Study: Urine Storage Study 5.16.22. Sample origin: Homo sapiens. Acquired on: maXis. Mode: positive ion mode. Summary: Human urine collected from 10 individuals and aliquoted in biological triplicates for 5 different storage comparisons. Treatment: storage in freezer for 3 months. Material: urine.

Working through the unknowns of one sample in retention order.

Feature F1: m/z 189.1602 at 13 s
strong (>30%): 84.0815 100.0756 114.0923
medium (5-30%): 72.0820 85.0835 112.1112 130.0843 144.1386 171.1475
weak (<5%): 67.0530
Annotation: The ion is C9H21N2O2+. A better scan would help confirm this. (p = 0.92)

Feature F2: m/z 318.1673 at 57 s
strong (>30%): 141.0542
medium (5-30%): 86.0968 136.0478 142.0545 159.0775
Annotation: Small ions: 141.0542 C7H9O3+, 86.0968 C5H12N+.

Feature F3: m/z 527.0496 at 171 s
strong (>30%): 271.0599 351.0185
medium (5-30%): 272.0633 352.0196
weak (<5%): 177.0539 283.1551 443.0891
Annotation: Fragment formulas: 351.0185 C11H11O13+, 271.0599 C15H11O5+. [M+H]+ of C21H18O14S; a weak lead is O=C(O)C1OC(Oc2cc(O)c3c(=O)cc(-c4ccc(OS(=O)(=O)O)cc4)oc3c2)C(O)C(O)C1O or something close to it. (p = 0.51).
Structure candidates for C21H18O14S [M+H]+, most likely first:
- O=C(O)C1OC(Oc2cc(O)c3c(=O)cc(-c4ccc(OS(=O)(=O)O)cc4)oc3c2)C(O)C(O)C1O (35%)
- O=C(O)C1OC(Oc2cc(O)c3c(=O)c(-c4ccc(OS(=O)(=O)O)cc4)coc3c2)C(O)C(O)C1O (9%)
- O=C(O)C1OC(Oc2ccc(-c3coc4cc(OS(=O)(=O)O)cc(O)c4c3=O)cc2)C(O)C(O)C1O (5%)
- not listed (51%)

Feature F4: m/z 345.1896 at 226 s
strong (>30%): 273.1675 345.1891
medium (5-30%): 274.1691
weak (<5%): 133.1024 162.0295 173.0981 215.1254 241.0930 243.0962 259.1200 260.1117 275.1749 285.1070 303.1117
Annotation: Ion C15H30NaO7+, likely [M+Na]+ of C15H30O7; structure open. A better scan would help confirm this. (p = 0.89).
Structure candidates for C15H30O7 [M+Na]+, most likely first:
- CCCCOCCOCCOCCOCCOCCC(=O)O (21%)
- CC(O)COC(C)COC(C)COC(C)COCCC(=O)O (6%)
- CC(O)COC(C)COC(C)COC(C)COC(C)C(=O)O (in silico) (5%)
- not listed (68%)
